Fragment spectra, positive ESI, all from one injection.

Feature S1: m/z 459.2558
strong (>30%): 72.0814 [C4H10N+] 86.0970 [C5H12N+] 133.0609 [C4H9N2O3+] 185.1650 [C10H21N2O+] 213.0507 [C8H9N2O5+] 213.1599 [C11H21N2O2+] 230.0773 [C8H12N3O5+] 247.1038 [C8H15N4O5+]
medium (5-30%): 70.0658 [C4H8N+] 84.0814 [C5H10N+] 87.0558 [C3H7N2O+] 88.0398 [C3H6NO2+] 110.0716 [C5H8N3+] 129.1025 169.1336 [C9H17N2O+] 184.0718 [C7H10N3O3+] 185.0558 [C7H9N2O4+] 186.1683 188.0667 [C6H10N3O4+] 190.0864 [C11H12NO2+] 195.0402 [C8H7N2O4+] 208.0969 [C11H14NO3+] 212.0667 [C8H10N3O4+] 214.1187 [C9H16N3O3+] 218.8289 218.8308 218.8330 218.8346 218.8360 218.8373 229.0933 [C8H13N4O4+] 235.0826 [C10H11N4O3+] 303.3287 328.1866 [C15H26N3O5+]
weak (<5%): 171.0401 [C6H7N2O4+] 231.0807
Call: Likely formula C19H34N6O7 ([M+H]+, ion C19H35N6O7+). It comes off at 2.3 min.
Chance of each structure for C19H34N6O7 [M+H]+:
  0.10 CC(C)CC(N)C(=O)NC(C(=O)NC(CC(N)=O)C(=O)NC(CC(N)=O)C(=O)O)C(C)C (in silico)
  0.04 CCC(C)C(N)C(=O)NC(C(=O)NC(CC(N)=O)C(=O)NC(CC(N)=O)C(=O)O)C(C)C (in silico)
  0.86 none of these

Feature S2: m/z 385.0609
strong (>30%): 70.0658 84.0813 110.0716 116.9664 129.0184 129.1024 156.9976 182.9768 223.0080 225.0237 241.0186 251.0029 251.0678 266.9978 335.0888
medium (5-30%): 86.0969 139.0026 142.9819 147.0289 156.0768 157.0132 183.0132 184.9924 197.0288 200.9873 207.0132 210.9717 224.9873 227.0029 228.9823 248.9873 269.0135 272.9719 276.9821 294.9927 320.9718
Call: Mass differences fit C6H10O5 to 223.0080. Low-mass fragments fit 157.0132 C6H5O5+, 156.0768 C6H10N3O2+, 147.0289 C5H7O5+, 129.0184 C5H5O4+, 110.0716 C5H8N3+, 86.0969 C5H12N+, 84.0813 C5H10N+. Possible markers: 110.0716 (histidine immonium), 86.0969 (leucine or isoleucine immonium), 84.0813 (lysine or pipecolate immonium). Formula: undetermined. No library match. It comes off at 1.8 min.

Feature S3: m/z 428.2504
strong (>30%): 74.0971 [C4H12N+] 91.0579 116.0709 [C5H10NO2+] 359.0284
medium (5-30%): 70.0658 [C4H8N+] 73.0475 84.0449 [C4H6NO+] 129.0660 [C5H9N2O2+] 167.0555 212.1031 [C9H14N3O3+] 213.1234 [C10H17N2O3+] 240.0979 [C10H14N3O4+] 303.3292
weak (<5%): 57.0706 75.1004 84.0813 86.0970 110.0716 117.0743 129.1024 130.0653 149.0450 158.0602 195.0766 227.1027 341.0178 342.9969 360.0280
Call: Best ion formula, uncertain: C19H34N5O6+. It comes off at 2.9 min.

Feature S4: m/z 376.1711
strong (>30%): 72.0814 [C4H10N+] 201.1234 [C9H17N2O3+]
medium (5-30%): 84.0450 [C4H6NO+] 102.0554 [C4H8NO2+] 130.0500 [C5H8NO3+] 148.0605 [C5H10NO4+] 229.1184 [C10H17N2O4+] 241.0819 [C10H13N2O5+] 259.0925 [C10H15N2O6+]
weak (<5%): 55.0550 73.0848 183.1129 202.1268 213.0870 217.7541 260.0959 277.1031
Call: Tentatively Val-Glu-Glu, CC(C)C(N)C(=O)NC(CCC(=O)O)C(=O)NC(CCC(=O)O)C(=O)O or a related isomer (C15H25N3O8, [M+H]+). It comes off at 1.9 min.
Chance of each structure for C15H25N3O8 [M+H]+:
  0.36 Val-Glu-Glu, CC(C)C(N)C(=O)NC(CCC(=O)O)C(=O)NC(CCC(=O)O)C(=O)O
  0.64 none of these

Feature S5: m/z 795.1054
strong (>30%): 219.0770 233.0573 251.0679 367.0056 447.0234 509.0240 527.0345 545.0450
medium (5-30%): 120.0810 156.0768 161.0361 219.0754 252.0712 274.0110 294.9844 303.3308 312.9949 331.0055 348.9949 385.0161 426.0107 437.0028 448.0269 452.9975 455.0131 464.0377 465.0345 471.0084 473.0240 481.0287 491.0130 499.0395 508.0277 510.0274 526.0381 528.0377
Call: Low-mass fragments fit 156.0768 C6H10N3O2+, 120.0810 C8H10N+. Formula: undetermined. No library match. It comes off at 2.2 min.

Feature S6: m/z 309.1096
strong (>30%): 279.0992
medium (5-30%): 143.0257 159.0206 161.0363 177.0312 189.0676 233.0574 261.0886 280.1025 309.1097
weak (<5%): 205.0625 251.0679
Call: Reads as metal adduct ion. It comes off at 2.7 min.

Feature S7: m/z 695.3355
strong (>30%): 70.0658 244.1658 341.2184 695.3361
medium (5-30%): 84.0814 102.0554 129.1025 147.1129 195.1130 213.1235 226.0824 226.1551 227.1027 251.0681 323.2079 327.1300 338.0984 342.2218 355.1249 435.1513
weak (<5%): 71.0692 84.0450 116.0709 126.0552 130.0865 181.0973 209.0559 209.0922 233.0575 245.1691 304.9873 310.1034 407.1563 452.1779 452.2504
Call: Low-mass fragments fit 147.1129 C6H15N2O2+, 102.0554 C4H8NO2+. Formula: undetermined. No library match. It comes off at 2.5 min.

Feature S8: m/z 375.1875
strong (>30%): 86.0970 [C5H12N+]
medium (5-30%): 148.0605 [C5H10NO4+] 183.1129 [C9H15N2O2+] 203.0663 [C7H11N2O5+] 211.1078 [C10H15N2O3+] 228.0503 [C9H10NO6+] 228.1344 [C10H18N3O3+] 245.0769 [C9H13N2O6+] 262.1034 [C9H16N3O6+]
weak (<5%): 87.0558 87.1003 102.0554 141.1023 173.1075 175.1191 182.0449 185.0558 200.1395 [C9H18N3O2+] 219.0702 226.0822 227.0663 312.1554
Call: Likely formula C15H26N4O7 ([M+H]+, ion C15H27N4O7+). Likely class: Polypeptides. It comes off at 2.5 min.
Chance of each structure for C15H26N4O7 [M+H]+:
  0.27 Leu-Asn-Glu, CC(C)CC(N)C(=O)NC(CC(N)=O)C(=O)NC(CCC(=O)O)C(=O)O
  0.06 Ile-Asn-Glu, CCC(C)C(N)C(=O)NC(CC(N)=O)C(=O)NC(CCC(=O)O)C(=O)O
  0.67 none of these

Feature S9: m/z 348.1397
strong (>30%): 72.0814 [C4H10N+]
medium (5-30%): 88.0398 [C3H6NO2+] 129.0184 [C5H5O4+] 129.1024 134.0449 [C4H8NO4+] 169.0972 [C8H13N2O2+] 173.0253 187.1078 [C8H15N2O3+] 215.1027 [C9H15N2O4+] 231.0612 [C8H11N2O6+] 249.0717 [C8H13N2O7+]
weak (<5%): 55.0549 70.0658 [C4H8N+] 73.0847 84.0450 84.0813 [C5H10N+] 90.9482 110.0716 125.9612 143.1180 145.9661 161.9610 163.9767 189.0506 [C6H9N2O5+] 191.9716 214.0346 [C8H8NO6+] 243.0307
Call: Likely formula C13H21N3O8 ([M+H]+, ion C13H22N3O8+). It comes off at 1.8 min.
Chance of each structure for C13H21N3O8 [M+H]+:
  0.38 Val-Asp-Asp, CC(C)C(N)C(=O)NC(CC(=O)O)C(=O)NC(CC(=O)O)C(=O)O
  0.04 Asp-Asp-Val, CC(C)C(NC(=O)C(CC(=O)O)NC(=O)C(N)CC(=O)O)C(=O)O
  0.03 CCCC(N)C(=O)NC(CC(=O)O)C(=O)NC(CC(=O)O)C(=O)O (in silico)
  0.55 none of these

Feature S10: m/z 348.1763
strong (>30%): 86.0970 [C5H12N+] 215.1391 [C10H19N2O3+]
medium (5-30%): 102.0554 [C4H8NO2+] 106.0502 [C3H8NO3+] 199.0714 [C8H11N2O4+] 217.0820 [C8H13N2O5+] 243.1340 [C11H19N2O4+]
weak (<5%): 69.0705 87.1003 216.1424 235.0925
Call: Tentatively Ile-Glu-Ser, CCC(C)C(N)C(=O)NC(CCC(=O)O)C(=O)NC(CO)C(=O)O or a related isomer (C14H25N3O7, [M+H]+). It comes off at 2.1 min.
Chance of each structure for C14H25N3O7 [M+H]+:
  0.57 Ile-Glu-Ser, CCC(C)C(N)C(=O)NC(CCC(=O)O)C(=O)NC(CO)C(=O)O
  0.05 Leu-Glu-Ser, CC(C)CC(N)C(=O)NC(CCC(=O)O)C(=O)NC(CO)C(=O)O
  0.38 none of these

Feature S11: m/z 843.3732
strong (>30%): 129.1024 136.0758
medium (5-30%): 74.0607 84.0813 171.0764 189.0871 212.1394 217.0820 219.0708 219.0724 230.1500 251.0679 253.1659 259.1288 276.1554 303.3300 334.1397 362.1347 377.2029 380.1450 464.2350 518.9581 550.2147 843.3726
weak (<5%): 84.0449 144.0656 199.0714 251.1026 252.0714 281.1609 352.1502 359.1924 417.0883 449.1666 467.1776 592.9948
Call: Low-mass fragments fit 171.0764 C7H11N2O3+, 136.0758 C8H10NO+. Possible markers: 136.0758 (tyrosine immonium). Formula: undetermined. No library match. It comes off at 2.9 min.

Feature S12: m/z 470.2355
strong (>30%): 70.0658 [C4H8N+] 255.1452 [C11H19N4O3+] 470.2359 [C19H32N7O7+ precursor]
medium (5-30%): 84.0450 [C4H6NO+] 101.0714 [C4H9N2O+] 104.0533 112.0873 [C5H10N3+] 115.0869 [C5H11N2O+] 140.0819 [C6H10N3O+] 158.0926 [C6H12N3O2+] 175.1190 [C6H15N4O2+] 212.1395 [C10H18N3O2+] 216.0980 [C8H14N3O4+] 217.0820 [C8H13N2O5+] 218.1894 272.1717 [C11H22N5O3+]
weak (<5%): 56.0502 [C3H6N+] 76.0222 84.0814 [C5H10N+] 106.0503 [C3H8NO3+] 110.0716 [C5H8N3+] 134.0449 [C4H8NO4+] 142.0322 205.0643 217.1013 218.1916 218.1947 218.1960 230.1136 [C9H16N3O4+] 233.0592 250.1187 [C12H16N3O3+] 256.1485 303.3294 331.0056 440.2254 [C18H30N7O6+] 452.2252 [C19H30N7O6+]
Call: Likely formula C19H31N7O7 ([M+H]+, ion C19H32N7O7+). It comes off at 2.0 min.

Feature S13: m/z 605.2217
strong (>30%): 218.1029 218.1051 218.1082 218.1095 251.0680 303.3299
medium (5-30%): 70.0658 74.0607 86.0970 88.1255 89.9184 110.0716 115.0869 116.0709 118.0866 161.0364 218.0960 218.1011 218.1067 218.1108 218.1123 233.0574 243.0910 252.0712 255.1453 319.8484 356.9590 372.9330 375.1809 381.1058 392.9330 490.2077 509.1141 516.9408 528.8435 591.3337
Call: Low-mass fragments fit 118.0866 C5H12NO2+, 116.0709 C5H10NO2+, 115.0869 C5H11N2O+, 110.0716 C5H8N3+. Formula: undetermined. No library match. It comes off at 2.9 min.

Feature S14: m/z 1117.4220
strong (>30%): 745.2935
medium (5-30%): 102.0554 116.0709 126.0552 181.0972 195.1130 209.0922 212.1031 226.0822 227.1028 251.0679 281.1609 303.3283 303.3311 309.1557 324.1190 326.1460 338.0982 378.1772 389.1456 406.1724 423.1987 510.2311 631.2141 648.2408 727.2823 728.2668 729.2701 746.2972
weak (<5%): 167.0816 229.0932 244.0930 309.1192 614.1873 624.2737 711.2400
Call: Low-mass fragments fit 126.0552 C6H8NO2+, 116.0709 C5H10NO2+, 102.0554 C4H8NO2+. Formula: undetermined. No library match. It comes off at 3.0 min.

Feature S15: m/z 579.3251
strong (>30%): 129.1024 432.2566 [C17H34N7O6+] 579.3250 [C26H43N8O7+ precursor]
medium (5-30%): 70.0658 [C4H8N+] 84.0814 [C5H10N+] 91.0579 112.0873 [C5H10N3+] 115.0869 [C5H11N2O+] 157.1085 [C6H13N4O+] 167.0555 175.1191 [C6H15N4O2+] 240.1343 [C11H18N3O3+] 251.0680 [C12H7N6O+] 256.9485 268.1769 [C12H22N5O2+] 303.2140 [C12H27N6O3+] 303.3289 305.1608 [C15H21N4O3+] 322.1872 326.9691 327.9724 328.9696 329.9673 379.2089 [C17H27N6O4+] 397.2194 [C17H29N6O5+] 414.2459 [C17H32N7O5+] 415.2299 [C17H31N6O6+] 433.2600 450.2822 [C21H36N7O4+] 544.2883 [C26H38N7O6+] 561.3146 [C26H41N8O6+] 562.2991 [C26H40N7O7+]
weak (<5%): 110.0716 [C5H8N3+] 113.0712 [C5H9N2O+] 222.1238 [C11H16N3O2+] 258.9439
Call: Best ion formula, uncertain: C26H43N8O7+. It comes off at 2.7 min.

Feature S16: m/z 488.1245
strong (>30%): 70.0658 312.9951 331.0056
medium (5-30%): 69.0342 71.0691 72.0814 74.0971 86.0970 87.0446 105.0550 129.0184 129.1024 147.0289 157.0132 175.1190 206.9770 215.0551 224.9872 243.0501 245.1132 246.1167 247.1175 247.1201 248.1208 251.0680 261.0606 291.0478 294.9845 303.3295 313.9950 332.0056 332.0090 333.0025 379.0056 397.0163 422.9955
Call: Ion formula C16H26NO16+; adduct and structure open. A better scan would help confirm this. It comes off at 2.4 min.

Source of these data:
Organism: Vipera
Mass spectrometer: Q Exactive HF
Preparation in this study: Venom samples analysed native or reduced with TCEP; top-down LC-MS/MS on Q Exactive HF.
Material: venom
Treatment: reduced with TCEP
Data set: Top-down venomics of 12 turkish viper species
Keywords: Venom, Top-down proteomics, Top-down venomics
